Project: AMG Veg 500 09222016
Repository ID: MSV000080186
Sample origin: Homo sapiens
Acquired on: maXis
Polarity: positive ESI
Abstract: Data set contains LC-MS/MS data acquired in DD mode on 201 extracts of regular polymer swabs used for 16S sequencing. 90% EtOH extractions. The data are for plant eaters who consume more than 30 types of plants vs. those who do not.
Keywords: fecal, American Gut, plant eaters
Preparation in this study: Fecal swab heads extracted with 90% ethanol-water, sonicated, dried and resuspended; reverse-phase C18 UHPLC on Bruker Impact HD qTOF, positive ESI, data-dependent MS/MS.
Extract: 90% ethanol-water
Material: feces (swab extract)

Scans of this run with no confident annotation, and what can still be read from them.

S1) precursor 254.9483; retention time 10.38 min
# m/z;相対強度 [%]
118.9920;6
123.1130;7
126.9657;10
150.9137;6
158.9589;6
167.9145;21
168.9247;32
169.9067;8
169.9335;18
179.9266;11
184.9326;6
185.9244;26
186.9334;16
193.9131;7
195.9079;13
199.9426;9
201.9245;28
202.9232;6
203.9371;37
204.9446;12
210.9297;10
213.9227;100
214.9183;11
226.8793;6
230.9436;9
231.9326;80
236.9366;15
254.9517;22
Likely inorganic or metal-containing ion. Estimated probability 0.80.

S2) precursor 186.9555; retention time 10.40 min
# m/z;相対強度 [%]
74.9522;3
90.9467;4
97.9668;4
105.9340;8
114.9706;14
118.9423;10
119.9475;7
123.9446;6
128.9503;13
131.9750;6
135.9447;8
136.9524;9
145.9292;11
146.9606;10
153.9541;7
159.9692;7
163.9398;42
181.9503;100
Likely inorganic or metal-containing ion. Estimated probability 0.80.

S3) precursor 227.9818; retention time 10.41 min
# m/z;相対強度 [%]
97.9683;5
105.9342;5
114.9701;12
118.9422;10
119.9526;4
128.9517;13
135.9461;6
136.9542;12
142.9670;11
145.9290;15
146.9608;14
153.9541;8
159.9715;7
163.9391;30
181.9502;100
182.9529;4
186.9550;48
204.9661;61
Likely inorganic or metal-containing ion. Estimated probability 0.80.

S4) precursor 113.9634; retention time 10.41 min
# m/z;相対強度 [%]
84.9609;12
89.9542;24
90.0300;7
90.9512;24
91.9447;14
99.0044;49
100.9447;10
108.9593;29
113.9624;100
Likely inorganic or metal-containing ion. Estimated probability 0.65.

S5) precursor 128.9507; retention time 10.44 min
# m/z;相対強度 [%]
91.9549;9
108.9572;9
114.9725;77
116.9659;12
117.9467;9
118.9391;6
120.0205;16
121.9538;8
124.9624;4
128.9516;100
Best ion formula, uncertain: C2H3Cl2O2+. This scan alone may not settle the call. Much of the strong signal is not assigned to this ion.

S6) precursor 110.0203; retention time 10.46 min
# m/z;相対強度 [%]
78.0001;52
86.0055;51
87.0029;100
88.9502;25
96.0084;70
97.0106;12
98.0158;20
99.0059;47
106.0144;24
Probably not a sample metabolite as such: magnesium adduct ion, MgC2H4N3O+. This scan alone may not settle the call. Estimated probability 0.90.

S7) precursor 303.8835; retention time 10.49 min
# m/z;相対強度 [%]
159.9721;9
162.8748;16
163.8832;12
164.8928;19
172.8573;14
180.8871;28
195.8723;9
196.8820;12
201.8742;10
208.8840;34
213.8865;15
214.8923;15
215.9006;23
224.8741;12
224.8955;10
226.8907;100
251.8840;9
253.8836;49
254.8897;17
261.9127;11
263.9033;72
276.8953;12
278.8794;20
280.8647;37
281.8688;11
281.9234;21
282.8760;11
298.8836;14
Likely inorganic or metal-containing ion. Estimated probability 0.65.

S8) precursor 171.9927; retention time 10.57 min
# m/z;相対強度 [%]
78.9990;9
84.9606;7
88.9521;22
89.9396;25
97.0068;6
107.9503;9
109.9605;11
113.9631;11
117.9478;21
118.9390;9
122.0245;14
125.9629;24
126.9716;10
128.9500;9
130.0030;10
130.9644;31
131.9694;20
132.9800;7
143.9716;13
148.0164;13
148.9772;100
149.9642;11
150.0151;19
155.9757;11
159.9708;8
Likely inorganic or metal-containing ion. Estimated probability 0.65.

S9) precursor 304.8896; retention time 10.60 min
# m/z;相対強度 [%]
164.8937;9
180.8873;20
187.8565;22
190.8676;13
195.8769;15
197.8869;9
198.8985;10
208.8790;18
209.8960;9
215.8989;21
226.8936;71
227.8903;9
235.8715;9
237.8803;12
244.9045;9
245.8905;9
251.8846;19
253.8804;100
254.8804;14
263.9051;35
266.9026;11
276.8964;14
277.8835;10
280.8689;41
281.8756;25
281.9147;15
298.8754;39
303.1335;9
Likely inorganic or metal-containing ion. Estimated probability 0.80.

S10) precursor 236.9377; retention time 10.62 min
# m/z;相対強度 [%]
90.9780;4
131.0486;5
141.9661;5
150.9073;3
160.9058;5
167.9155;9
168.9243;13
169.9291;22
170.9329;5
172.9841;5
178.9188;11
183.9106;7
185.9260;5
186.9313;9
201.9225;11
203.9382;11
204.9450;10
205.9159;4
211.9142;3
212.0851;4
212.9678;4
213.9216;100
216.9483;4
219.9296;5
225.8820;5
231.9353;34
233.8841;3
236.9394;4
Likely inorganic or metal-containing ion. Estimated probability 0.80.

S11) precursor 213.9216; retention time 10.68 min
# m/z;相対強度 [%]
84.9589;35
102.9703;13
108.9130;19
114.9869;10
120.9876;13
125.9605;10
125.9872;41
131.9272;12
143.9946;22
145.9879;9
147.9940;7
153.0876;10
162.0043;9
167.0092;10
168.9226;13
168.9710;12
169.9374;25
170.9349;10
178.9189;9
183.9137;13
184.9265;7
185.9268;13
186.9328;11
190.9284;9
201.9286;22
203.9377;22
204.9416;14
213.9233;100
Likely inorganic or metal-containing ion. Estimated probability 0.65.

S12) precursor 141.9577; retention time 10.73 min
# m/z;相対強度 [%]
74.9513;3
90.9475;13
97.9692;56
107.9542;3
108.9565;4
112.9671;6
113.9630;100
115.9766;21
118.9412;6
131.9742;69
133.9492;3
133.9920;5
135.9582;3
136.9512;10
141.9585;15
Likely inorganic or metal-containing ion. Estimated probability 0.80.

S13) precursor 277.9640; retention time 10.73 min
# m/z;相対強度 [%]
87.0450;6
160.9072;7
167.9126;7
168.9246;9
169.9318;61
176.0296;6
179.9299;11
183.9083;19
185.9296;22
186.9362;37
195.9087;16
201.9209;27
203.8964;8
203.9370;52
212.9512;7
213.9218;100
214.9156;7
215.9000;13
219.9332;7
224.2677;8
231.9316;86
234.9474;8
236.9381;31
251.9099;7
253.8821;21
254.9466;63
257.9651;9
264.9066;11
Likely inorganic or metal-containing ion. Estimated probability 0.80.

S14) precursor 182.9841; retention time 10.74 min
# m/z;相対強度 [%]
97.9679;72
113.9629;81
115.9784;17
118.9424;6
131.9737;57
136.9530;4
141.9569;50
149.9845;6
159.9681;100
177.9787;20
Likely inorganic or metal-containing ion. Estimated probability 0.80.

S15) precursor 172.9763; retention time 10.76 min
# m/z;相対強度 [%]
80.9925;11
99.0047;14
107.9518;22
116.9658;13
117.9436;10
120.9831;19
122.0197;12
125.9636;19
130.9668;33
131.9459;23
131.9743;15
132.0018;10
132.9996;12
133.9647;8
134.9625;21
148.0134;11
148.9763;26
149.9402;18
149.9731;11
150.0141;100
Likely inorganic or metal-containing ion. Estimated probability 0.65.
